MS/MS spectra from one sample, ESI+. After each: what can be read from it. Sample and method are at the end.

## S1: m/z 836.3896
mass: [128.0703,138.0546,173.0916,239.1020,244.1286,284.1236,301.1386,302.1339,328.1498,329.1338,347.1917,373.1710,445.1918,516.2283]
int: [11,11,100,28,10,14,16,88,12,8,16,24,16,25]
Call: C34H58N7O17+; most likely C34H57N7O17 as [M+H]+. No structure assigned. Likely class: Carboxylic acids and derivatives. RT = 2.2 min.
Peak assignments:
- 516.2283 C21H34N5O10+
- 445.1918 C18H29N4O9+
- 373.1710 C15H25N4O7+
- 347.1917 C14H27N4O6+
- 173.0916 C7H13N2O3+
- 138.0546 C7H8NO2+
- 128.0703 C6H10NO2+

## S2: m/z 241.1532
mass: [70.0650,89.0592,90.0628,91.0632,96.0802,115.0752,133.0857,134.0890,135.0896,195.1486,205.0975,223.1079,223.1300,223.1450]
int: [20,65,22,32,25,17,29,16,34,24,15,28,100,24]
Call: Low-mass fragments fit 133.0857 C6H13O3+, 115.0752 C6H11O2+, 96.0802 C6H10N+, 89.0592 C4H9O2+, 70.0650 C4H8N+. Often a marker: 133.0857 (polyethylene glycol unit), 89.0592 (polyethylene glycol unit), 70.0650 (proline immonium); isomers are possible. No formula scored well. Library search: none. RT = 2.2 min

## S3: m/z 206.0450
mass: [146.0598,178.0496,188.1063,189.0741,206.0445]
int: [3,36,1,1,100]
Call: C10H8NO4+; most likely C10H7NO4 as [M+H]+. No structure assigned. RT = 2.3 min.
Ranked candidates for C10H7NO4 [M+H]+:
- xanthurenic acid, O=C(O)c1cc(O)c2cccc(O)c2n1, p=30%
- (8-hydroxy-4-oxo-1H-quinolin-2-yl) formate, O=COc1cc(=O)c2cccc(O)c2[nH]1, p=4%
- 6-hydroxykynurenic acid, O=C(O)c1cc(=O)c2cc(O)ccc2[nH]1, p=3%
- something else, p=63%
Peak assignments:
- 206.0445 precursor
- 178.0496 C9H8NO3+ (loss of CO)

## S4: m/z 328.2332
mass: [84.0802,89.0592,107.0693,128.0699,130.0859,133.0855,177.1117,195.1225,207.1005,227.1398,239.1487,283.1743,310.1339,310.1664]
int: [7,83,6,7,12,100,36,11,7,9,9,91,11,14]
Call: C14H34NO7+; most likely C14H30O7 as [M+NH4]+. No structure assigned. Likely class: Organooxygen compounds. RT = 2.3 min.
Ranked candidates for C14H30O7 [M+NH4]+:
- CCOCCOCCOCCOCCOCCOCCO, p=60%
- something else, p=40%
Peak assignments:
- 283.1743 C12H27O7+ (loss of C2H7N)
- 239.1487 C10H23O6+ (loss of C4H11NO)
- 195.1225 C8H19O5+ (loss of C6H15NO2)
- 177.1117 C8H17O4+ (loss of C6H17NO3)
- 133.0855 C6H13O3+ (loss of C8H21NO4)
- 107.0693 C4H11O3+
- 89.0592 C4H9O2+

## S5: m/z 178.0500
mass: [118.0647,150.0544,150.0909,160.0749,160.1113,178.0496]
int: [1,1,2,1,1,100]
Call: Best ion formula, uncertain: C9H8NO3+. Possibly formed in the source. RT = 2.3 min

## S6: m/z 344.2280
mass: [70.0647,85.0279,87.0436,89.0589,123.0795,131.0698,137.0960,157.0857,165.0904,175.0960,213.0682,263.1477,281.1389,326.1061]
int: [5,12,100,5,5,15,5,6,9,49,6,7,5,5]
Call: Likely heptaethylene glycol, OCCOCCOCCOCCOCCOCCOCCO (C14H30O8, [M+NH4]+). Likely class: Organooxygen compounds. RT = 2.4 min.
Ranked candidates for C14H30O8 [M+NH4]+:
- heptaethylene glycol, OCCOCCOCCOCCOCCOCCOCCO, p=77%
- something else, p=23%
Peak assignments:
- 263.1477 C12H23O6+ (loss of C2H11NO2)
- 175.0960 C8H15O4+ (loss of C6H19NO4)
- 165.0904 C10H13O2+ (loss of C4H21NO6)
- 157.0857 C8H13O3+ (loss of C6H21NO5)
- 137.0960 C9H13O+
- 131.0698 C6H11O3+
- 123.0795 C8H11O+
- 89.0589 C4H9O2+ from *CCOCCO
- 87.0436 C4H7O2+
- 85.0279 C4H5O2+

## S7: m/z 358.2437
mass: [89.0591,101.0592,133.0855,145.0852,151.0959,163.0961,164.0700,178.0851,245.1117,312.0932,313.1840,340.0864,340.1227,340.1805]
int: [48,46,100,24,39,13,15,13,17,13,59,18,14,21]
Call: C15H36NO8+; most likely C15H32O8 as [M+NH4]+. No structure assigned. A better scan would help confirm this. RT = 2.4 min.
Peak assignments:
- 313.1840 C13H29O8+ (loss of C2H7N)
- 178.0851 C10H12NO2+ (loss of C5H24O6)
- 164.0700 C9H10NO2+ (loss of C6H26O6)
- 163.0961 C7H15O4+ (loss of C8H21NO4)
- 151.0959 C6H15O4+
- 145.0852 C7H13O3+
- 133.0855 C6H13O3+
- 101.0592 C5H9O2+
- 89.0591 C4H9O2+

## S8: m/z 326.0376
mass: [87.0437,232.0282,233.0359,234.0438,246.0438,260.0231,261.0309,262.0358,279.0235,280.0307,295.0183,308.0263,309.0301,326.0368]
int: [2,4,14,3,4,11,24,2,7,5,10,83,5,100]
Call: Likely Urothion, CSc1c(C(O)CO)sc2nc3nc(N)[nH]c(=O)c3nc12 (C11H11N5O3S2, [M+H]+). Likely class: Pteridines and derivatives. RT = 2.4 min.
Ranked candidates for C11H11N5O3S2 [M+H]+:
- Urothion, CSc1c(C(O)CO)sc2nc3nc(N)[nH]c(=O)c3nc12, p=77%
- something else, p=23%
Peak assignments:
- 326.0368 precursor
- 308.0263 C11H10N5O2S2+ (loss of H2O)
- 295.0183 C10H9N5O2S2+•
- 280.0307 C10H10N5OS2+ (loss of CH2O2)
- 261.0309 C10H7N5O2S+•
- 260.0231 C10H6N5O2S+ (loss of CH6OS)
- 246.0438 C10H8N5OS+ (loss of CH4O2S)
- 233.0359 C9H7N5OS+•
- 232.0282 C9H6N5OS+ (loss of C2H6O2S)

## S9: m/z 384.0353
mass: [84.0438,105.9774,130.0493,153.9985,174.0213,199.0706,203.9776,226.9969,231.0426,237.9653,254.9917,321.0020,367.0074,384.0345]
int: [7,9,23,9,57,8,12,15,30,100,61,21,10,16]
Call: Best ion formula, uncertain: C11H18N3O6S3+. RT = 2.5 min.
Ranked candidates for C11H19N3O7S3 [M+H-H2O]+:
- NC(CCC(=O)NC(CSSSCC(N)C(=O)O)C(=O)O)C(=O)O (in silico), p=9%
- NC(CSSSCC(N)C(=O)NC(CCC(=O)O)C(=O)O)C(=O)O (in silico), p=8%
- something else, p=83%
Peak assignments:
- 384.0345 precursor
- 367.0074 C11H15N2O6S3+ (loss of NH3)
- 321.0020 C10H13N2O4S3+ (loss of CH5NO2)
- 254.9917 C6H11N2O3S3+ (loss of C5H7NO3)
- 237.9653 C6H8NO3S3+ (loss of C5H10N2O3)
- 231.0426 C8H11N2O4S+ (loss of C3H7NO2S2)
- 226.9969 C5H11N2O2S3+ (loss of C6H7NO4)
- 203.9776 C6H6NO3S2+ (loss of C5H12N2O3S)
- 199.0706 C8H11N2O4+ (loss of C3H7NO2S3)
- 174.0213 C6H8NO3S+
- 153.9985 C3H8NO2S2+
- 130.0493 C5H8NO3+
- 84.0438 C4H6NO+

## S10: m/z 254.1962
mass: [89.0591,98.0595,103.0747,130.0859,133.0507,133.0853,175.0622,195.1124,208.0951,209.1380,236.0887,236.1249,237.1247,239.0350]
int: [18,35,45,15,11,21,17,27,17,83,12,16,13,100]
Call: Best ion formula, uncertain: C11H28NO5+. A better scan would help confirm this. RT = 2.5 min

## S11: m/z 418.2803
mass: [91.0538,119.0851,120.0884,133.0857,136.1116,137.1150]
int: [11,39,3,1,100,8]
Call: Formula candidates: C21H40NO7+, score 0.83. Assuming C21H40NO7+: assigned ions: 136.1116 C9H14N+, 119.0851 C9H11+, 91.0538 C7H7+. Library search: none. RT = 2.7 min

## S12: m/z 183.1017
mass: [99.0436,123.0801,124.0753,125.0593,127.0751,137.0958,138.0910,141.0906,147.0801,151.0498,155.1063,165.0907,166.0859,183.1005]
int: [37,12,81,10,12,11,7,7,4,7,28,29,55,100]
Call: Ion formula C10H15O3+; adduct and structure open. A better scan would help confirm this. RT = 2.7 min.
Peak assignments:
- 183.1005 precursor
- 165.0907 C10H13O2+ (loss of H2O)
- 155.1063 C9H15O2+ (loss of CO)
- 147.0801 C10H11O+ (loss of 2 H2O)
- 141.0906 C8H13O2+ (loss of C2H2O)
- 137.0958 C9H13O+ (loss of CH2O2)
- 127.0751 C7H11O2+ (loss of C3H4O)
- 125.0593 C7H9O2+ (loss of C3H6O)
- 123.0801 C8H11O+ (loss of C2H4O2)
- 99.0436 C5H7O2+ (loss of C5H8O)

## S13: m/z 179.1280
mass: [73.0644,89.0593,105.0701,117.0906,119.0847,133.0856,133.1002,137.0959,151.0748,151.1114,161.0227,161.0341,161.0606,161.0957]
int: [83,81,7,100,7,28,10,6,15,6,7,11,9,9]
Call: Tentatively 2-[2-(2-Ethoxyethoxy)ethoxy]ethanol, CCOCCOCCOCCO or a related isomer (C8H18O4, [M+H]+). Likely class: Organooxygen compounds. RT = 2.7 min.
Ranked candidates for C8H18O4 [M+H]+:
- 2-[2-(2-Ethoxyethoxy)ethoxy]ethanol, CCOCCOCCOCCO, p=27%
- something else, p=73%
Peak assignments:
- 133.0856 C6H13O3+ (loss of C2H6O)
- 117.0906 C6H13O2+ (loss of C2H6O2)
- 89.0593 C4H9O2+ (loss of C4H10O2)
- 73.0644 C4H9O+ (loss of C4H10O3)

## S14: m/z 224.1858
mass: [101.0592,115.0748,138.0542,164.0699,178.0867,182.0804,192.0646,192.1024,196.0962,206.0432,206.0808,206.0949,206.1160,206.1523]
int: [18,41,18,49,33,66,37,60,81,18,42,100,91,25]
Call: No formula scored well. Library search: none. RT = 2.8 min

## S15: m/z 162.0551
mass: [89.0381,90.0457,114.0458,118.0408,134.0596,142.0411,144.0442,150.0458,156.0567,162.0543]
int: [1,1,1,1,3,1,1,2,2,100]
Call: Best ion formula, uncertain: C9H8NO2+. RT = 2.8 min

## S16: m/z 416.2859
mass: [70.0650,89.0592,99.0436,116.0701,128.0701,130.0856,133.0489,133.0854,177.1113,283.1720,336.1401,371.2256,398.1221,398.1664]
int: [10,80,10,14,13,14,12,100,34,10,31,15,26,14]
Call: C18H42NO9+; most likely C18H38O9 as [M+NH4]+. No structure assigned. Likely class: Organooxygen compounds. A better scan would help confirm this. RT = 2.9 min.
Ranked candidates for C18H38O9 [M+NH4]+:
- 3,6,9,12,15,18,21,24-octaoxahexacosan-1-ol, CCOCCOCCOCCOCCOCCOCCOCCOCCO, p=30%
- something else, p=70%
Peak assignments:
- 371.2256 C16H35O9+ (loss of C2H7N)
- 177.1113 C8H17O4+
- 133.0854 C6H13O3+
- 133.0489 C5H9O4+
- 99.0436 C5H7O2+
- 89.0592 C4H9O2+

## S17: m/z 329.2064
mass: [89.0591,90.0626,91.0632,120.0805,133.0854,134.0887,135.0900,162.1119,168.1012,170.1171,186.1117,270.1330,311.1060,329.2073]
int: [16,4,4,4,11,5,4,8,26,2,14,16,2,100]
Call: Best ion formula, uncertain: C16H29N2O5+. A better scan would help confirm this. RT = 3.0 min.
Ranked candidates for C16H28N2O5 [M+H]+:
- C[N+](C)(C)CC(CC(=O)[O-])OC(=O)CCC(=O)N1CCCCC1 (in silico), p=10%
- something else, p=90%
Peak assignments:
- 329.2073 precursor
- 270.1330 C13H20NO5+ (loss of C3H9N)
- 186.1117 C9H16NO3+ (loss of C7H13NO2)
- 170.1171 C9H16NO2+ (loss of C7H13NO3)
- 168.1012 C9H14NO2+ (loss of C7H15NO3)
- 162.1119 C7H16NO3+ (loss of C9H13NO2)
- 133.0854 C6H13O3+ (loss of C10H16N2O2)
- 120.0805 C8H10N+
- 89.0591 C4H9O2+

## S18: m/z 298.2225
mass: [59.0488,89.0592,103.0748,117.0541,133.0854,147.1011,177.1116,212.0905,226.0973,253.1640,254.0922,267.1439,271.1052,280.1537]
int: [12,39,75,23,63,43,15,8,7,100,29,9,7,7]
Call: Best ion formula, uncertain: C13H32NO6+. RT = 3.0 min.
Peak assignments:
- 253.1640 C11H25O6+ (loss of C2H7N)
- 147.1011 C7H15O3+ (loss of C6H17NO3)
- 133.0854 C6H13O3+ (loss of C7H19NO3)
- 117.0541 C5H9O3+ (loss of C8H23NO3)
- 103.0748 C5H11O2+ (loss of C8H21NO4)
- 89.0592 C4H9O2+
- 59.0488 C3H7O+

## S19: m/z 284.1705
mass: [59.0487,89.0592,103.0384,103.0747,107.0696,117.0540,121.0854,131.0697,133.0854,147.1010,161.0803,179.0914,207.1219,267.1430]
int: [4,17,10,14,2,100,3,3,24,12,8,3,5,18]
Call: Tentatively COC(=O)COCCOCCOCCOCCO (C11H22O7, [M+NH4]+). Likely class: Carboxylic acids and derivatives. RT = 3.0 min.
Ranked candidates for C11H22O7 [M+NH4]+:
- COC(=O)COCCOCCOCCOCCO, p=67%
- something else, p=33%
Peak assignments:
- 267.1430 C11H23O7+ (loss of NH3)
- 207.1219 C9H19O5+ (loss of C2H7NO2)
- 147.1010 C7H15O3+ (loss of C4H11NO4)
- 133.0854 C6H13O3+ (loss of C5H13NO4)
- 117.0540 C5H9O3+ (loss of C6H17NO4)
- 103.0747 C5H11O2+ (loss of C6H15NO5)
- 103.0384 C4H7O3+ (loss of C7H19NO4)
- 89.0592 C4H9O2+ (loss of C7H17NO5)
- 59.0487 C3H7O+

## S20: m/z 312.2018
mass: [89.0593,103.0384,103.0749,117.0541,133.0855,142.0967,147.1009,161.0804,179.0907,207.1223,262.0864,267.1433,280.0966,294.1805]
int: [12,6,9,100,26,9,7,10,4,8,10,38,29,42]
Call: C13H30NO7+; most likely C13H26O7 as [M+NH4]+. No structure assigned. RT = 3.0 min.
Ranked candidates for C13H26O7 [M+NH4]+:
- CCOCCOCCOCCOCCOCC(=O)OC, p=8%
- CCOC(=O)CCOCCOCCOCCOCCO, p=7%
- something else, p=85%
Peak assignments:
- 267.1433 C11H23O7+ (loss of C2H7N)
- 207.1223 C9H19O5+ (loss of C4H11NO2)
- 161.0804 C7H13O4+ (loss of C6H17NO3)
- 147.1009 C7H15O3+ (loss of C6H15NO4)
- 133.0855 C6H13O3+ (loss of C7H17NO4)
- 117.0541 C5H9O3+ (loss of C8H21NO4)
- 103.0749 C5H11O2+
- 103.0384 C4H7O3+
- 89.0593 C4H9O2+

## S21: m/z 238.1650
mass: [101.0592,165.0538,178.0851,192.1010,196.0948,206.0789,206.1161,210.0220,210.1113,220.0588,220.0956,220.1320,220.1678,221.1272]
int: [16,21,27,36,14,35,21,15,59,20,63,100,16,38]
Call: Best ion formula, uncertain: C10H24NO5+. The call may need more than this one scan. RT = 3.1 min

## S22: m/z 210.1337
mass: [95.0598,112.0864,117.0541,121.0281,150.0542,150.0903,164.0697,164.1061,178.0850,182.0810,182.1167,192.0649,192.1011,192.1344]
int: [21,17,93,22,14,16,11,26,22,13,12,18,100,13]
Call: Ion formula C8H20NO5+; adduct and structure open. Another ion of the same compound would help confirm this. RT = 3.1 min

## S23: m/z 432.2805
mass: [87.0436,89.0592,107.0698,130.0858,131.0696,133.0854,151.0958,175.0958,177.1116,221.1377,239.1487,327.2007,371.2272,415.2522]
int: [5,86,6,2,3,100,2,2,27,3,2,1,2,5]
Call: Likely Nonaethylene glycol, OCCOCCOCCOCCOCCOCCOCCOCCOCCO (C18H38O10, [M+NH4]+). Likely class: Organooxygen compounds. RT = 3.1 min.
Ranked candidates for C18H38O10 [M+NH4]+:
- Nonaethylene glycol, OCCOCCOCCOCCOCCOCCOCCOCCOCCO, p=88%
- something else, p=12%
Peak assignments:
- 415.2522 C18H39O10+ (loss of NH3)
- 177.1116 C8H17O4+ from *CCOCCOCCOCCO
- 133.0854 C6H13O3+ from *CCOCCOCCO
- 107.0698 C4H11O3+ from *OCCOCCO
- 89.0592 C4H9O2+ from *CCOCCO
- 87.0436 C4H7O2+

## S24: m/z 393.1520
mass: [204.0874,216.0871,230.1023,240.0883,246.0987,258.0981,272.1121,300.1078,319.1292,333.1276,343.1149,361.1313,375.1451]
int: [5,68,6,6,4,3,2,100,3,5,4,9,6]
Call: Tentatively COC(=O)NC(C(=O)OC)C(O)Cc1c(C)nc2n(C)c3nc[nH]c3c(=O)n12 (C16H20N6O6, [M+H]+). Likely class: Carboxylic acids and derivatives. RT = 3.2 min.
Ranked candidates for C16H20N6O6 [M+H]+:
- COC(=O)NC(C(=O)OC)C(O)Cc1c(C)nc2n(C)c3nc[nH]c3c(=O)n12, p=66%
- COC(=O)NC(CC(O)c1c(C)nc2n(C)c3nc[nH]c3c(=O)n12)C(=O)OC (in silico), p=3%
- something else, p=31%
Peak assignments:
- 300.1078 C14H14N5O3+ (loss of C2H7NO3)
- 230.1023 C11H12N5O+ (loss of C5H9NO5)
- 216.0871 C10H10N5O+ (loss of C6H11NO5)
- 204.0874 C9H10N5O+ (loss of C7H11NO5)

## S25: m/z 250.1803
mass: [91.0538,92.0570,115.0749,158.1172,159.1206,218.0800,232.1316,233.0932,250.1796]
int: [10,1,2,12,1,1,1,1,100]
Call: C15H24NO2+; most likely C15H24NO2 as [M]+. No structure assigned. RT = 3.2 min.
Ranked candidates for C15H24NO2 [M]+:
- COC(=O)CCCC[N+](C)(C)Cc1ccccc1 (in silico), p=8%
- C[N+](C)(CCCCCC(=O)O)Cc1ccccc1 (in silico), p=3%
- benzyl-dimethyl-(3-propanoyloxypropyl)azanium, CCC(=O)OCCC[N+](C)(C)Cc1ccccc1, p=3%
- something else, p=86%
Peak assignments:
- 250.1796 precursor
- 158.1172 C8H16NO2+ (loss of C7H8)
- 115.0749 C6H11O2+ (loss of C9H13N)
- 91.0538 C7H7+ (loss of C8H17NO2)

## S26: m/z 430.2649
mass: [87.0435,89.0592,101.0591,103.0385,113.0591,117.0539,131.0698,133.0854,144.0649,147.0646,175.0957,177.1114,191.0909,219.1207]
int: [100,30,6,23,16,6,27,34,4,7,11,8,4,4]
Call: C18H40NO10+; most likely C18H36O10 as [M+NH4]+. No structure assigned. RT = 3.3 min.
Ranked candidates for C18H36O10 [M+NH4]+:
- CCOC(=O)COCCOCCOCCOCCOCCOCCOCCO, p=11%
- COC(=O)CCOCCOCCOCCOCCOCCOCCOCCO, p=6%
- something else, p=83%
Peak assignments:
- 191.0909 C8H15O5+
- 177.1114 C8H17O4+
- 175.0957 C8H15O4+
- 147.0646 C6H11O4+
- 133.0854 C6H13O3+
- 131.0698 C6H11O3+
- 117.0539 C5H9O3+
- 113.0591 C6H9O2+
- 103.0385 C4H7O3+
- 101.0591 C5H9O2+
- 89.0592 C4H9O2+
- 87.0435 C4H7O2+

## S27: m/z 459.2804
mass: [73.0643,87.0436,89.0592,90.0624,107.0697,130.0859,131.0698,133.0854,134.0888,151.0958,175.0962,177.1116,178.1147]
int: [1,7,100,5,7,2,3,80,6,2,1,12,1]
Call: Tentatively decaethylene glycol, OCCOCCOCCOCCOCCOCCOCCOCCOCCOCCO (C20H42O11, [M+H]+). Likely class: Organooxygen compounds. RT = 3.3 min.
Ranked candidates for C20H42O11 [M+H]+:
- decaethylene glycol, OCCOCCOCCOCCOCCOCCOCCOCCOCCOCCO, p=70%
- something else, p=30%
Peak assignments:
- 177.1116 C8H17O4+
- 133.0854 C6H13O3+
- 107.0697 C4H11O3+
- 89.0592 C4H9O2+
- 87.0436 C4H7O2+

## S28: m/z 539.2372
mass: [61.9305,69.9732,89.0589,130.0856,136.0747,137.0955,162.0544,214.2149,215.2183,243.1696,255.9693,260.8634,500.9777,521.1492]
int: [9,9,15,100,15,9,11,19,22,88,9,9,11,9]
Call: Low-mass fragments fit 137.0955 C9H13O+, 136.0747 C8H10NO+, 130.0856 C6H12NO2+, 89.0589 C4H9O2+. Often a marker: 89.0589 (polyethylene glycol unit); isomers are possible. No formula scored well. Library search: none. RT = 3.3 min

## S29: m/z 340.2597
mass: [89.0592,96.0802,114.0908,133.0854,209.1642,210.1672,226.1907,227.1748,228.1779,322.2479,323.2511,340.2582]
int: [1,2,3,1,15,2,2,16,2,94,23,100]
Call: Likely O=C1CCCCCNC(=O)CCCCCNC(=O)CCCCCN1 (C18H33N3O3, [M+H]+). Likely class: Lactams. RT = 3.3 min.
Ranked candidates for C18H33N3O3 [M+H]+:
- O=C1CCCCCNC(=O)CCCCCNC(=O)CCCCCN1, p=75%
- something else, p=25%
Peak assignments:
- 340.2582 precursor
- 322.2479 C18H32N3O2+ (loss of H2O)
- 227.1748 C12H23N2O2+ (loss of C6H11NO)
- 209.1642 C12H21N2O+ (loss of C6H13NO2)

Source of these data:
Source given for the study: environmental samples
MS platform: LTQ Orbitrap Elite
Preparation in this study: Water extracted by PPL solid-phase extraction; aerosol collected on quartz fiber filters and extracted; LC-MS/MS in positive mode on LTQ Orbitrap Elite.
Sample: method: LC-MS/MS positive mode, LTQ Orbitrap Elite; site: Tijuana River; setting: river water (Tijuana River); extract: PPL solid-phase extraction; material: seawater or river water; latitude and longitude as deposited: 32.55 N, 117.08 W
Project: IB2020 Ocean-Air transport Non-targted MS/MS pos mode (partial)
